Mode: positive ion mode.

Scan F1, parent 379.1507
119.0492 999 C8H7O+
379.1519 243 C21H24NaO5+ precursor
221.1178 115 C13H17O3+ (loss of C8H7NaO2)
85.0649 76 C5H9O+
120.0524 39
90.9765 12
264.2684 11
Best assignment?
C21H24NaO5+; most likely C21H24O5 as [M+Na]+. No structure assigned. Likely class: Benzene and substituted derivatives. Confidence 0.84. Retention 6.0 min.

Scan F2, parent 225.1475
165.1274 999 C11H17O+ (loss of C2H4O2)
162.0076 166
117.9796 143
225.1494 143 C13H21O3+ precursor
161.9697 123
84.9599 75
159.9696 72
113.9637 68
116.9721 45
143.9971 40
179.1427 40
Annotation?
[M+H]+ of C13H20O3; best candidate, uncertain: 3-(3-methyl-5-pentylfuran-2-yl)propanoic acid, CCCCCc1cc(C)c(CCC(=O)O)o1. Confidence 0.56. Retention 6.0 min.
Ranked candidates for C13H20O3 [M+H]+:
- 3-(3-methyl-5-pentylfuran-2-yl)propanoic acid, CCCCCc1cc(C)c(CCC(=O)O)o1, p=0.56
- 2-(4-methyl-2-oxo-3-pentylcyclopent-3-en-1-yl)acetic acid, CCCCCC1=C(C)CC(CC(=O)O)C1=O, p=0.05
- 2-[(4E)-1-methyl-3-oxo-4-pentylidenecyclopentyl]acetic acid, CCCCC=C1CC(C)(CC(=O)O)CC1=O, p=0.05
- (3-oxo-2-pentylcyclopenten-1-yl)methyl acetate, CCCCCC1=C(COC(C)=O)CCC1=O, p=0.04
- not listed, p=0.30

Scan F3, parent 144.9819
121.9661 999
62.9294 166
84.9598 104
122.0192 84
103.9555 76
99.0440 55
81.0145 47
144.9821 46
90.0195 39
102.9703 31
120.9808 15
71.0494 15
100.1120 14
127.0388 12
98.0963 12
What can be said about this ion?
Likely inorganic or metal-containing ion. Confidence 0.80. Retention 6.2 min.

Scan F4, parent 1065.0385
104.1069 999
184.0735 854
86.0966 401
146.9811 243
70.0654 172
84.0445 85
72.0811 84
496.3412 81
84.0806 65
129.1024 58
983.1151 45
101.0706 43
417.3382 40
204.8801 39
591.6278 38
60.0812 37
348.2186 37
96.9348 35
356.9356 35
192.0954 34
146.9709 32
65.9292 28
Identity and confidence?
Small ions: 129.1024 C6H13N2O+, 104.1069 C5H14NO+, 86.0966 C5H12N+, 84.0806 C5H10N+, 84.0445 C4H6NO+, 72.0811 C4H10N+, 70.0654 C4H8N+. Formula: undetermined. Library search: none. Retention 6.2 min.

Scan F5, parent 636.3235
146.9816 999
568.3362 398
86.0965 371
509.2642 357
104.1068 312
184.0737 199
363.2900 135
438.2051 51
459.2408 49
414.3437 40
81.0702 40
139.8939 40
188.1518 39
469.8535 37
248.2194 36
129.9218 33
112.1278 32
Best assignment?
Small ions: 104.1068 C5H14NO+, 86.0965 C5H12N+. Formula: undetermined. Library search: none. Retention 6.2 min.

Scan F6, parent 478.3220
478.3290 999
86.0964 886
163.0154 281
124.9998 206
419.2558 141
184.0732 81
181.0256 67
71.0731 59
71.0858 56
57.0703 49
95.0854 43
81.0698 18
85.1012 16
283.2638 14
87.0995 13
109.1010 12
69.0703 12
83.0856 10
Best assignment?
Small ions: 86.0964 C5H12N+, 71.0858 C5H11+, 57.0703 C4H9+. Formula: undetermined. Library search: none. Retention 6.3 min.

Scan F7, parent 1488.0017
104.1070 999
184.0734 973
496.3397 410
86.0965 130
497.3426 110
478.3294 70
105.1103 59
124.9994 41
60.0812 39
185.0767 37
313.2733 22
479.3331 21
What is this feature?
Small ions: 104.1070 C5H14NO+, 86.0965 C5H12N+. Formula: undetermined. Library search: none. Retention 6.3 min.

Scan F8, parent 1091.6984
104.1069 999 C5H14NO+
146.9816 425
184.0733 346 C5H15NO4P+
86.0965 288 C5H12N+
544.3348 84
546.3535 84
545.3399 72
485.2637 67
105.1105 66
568.3364 62
509.2640 60
569.3404 52
339.2892 51 C21H39O3+
510.2647 27
486.2657 26
84.0444 22
60.0813 20
72.0811 20
340.2932 19
147.9854 19
487.2723 16
129.1022 16
84.0808 15
975.5745 15
110.0707 15
652.8359 14
620.0168 13
87.0997 13
What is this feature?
Tentatively the lipid LPC 20:3 (C28H52NO7P, [2M+H]+). This ion alone may not settle the call. Confidence 0.66. Retention 6.3 min.
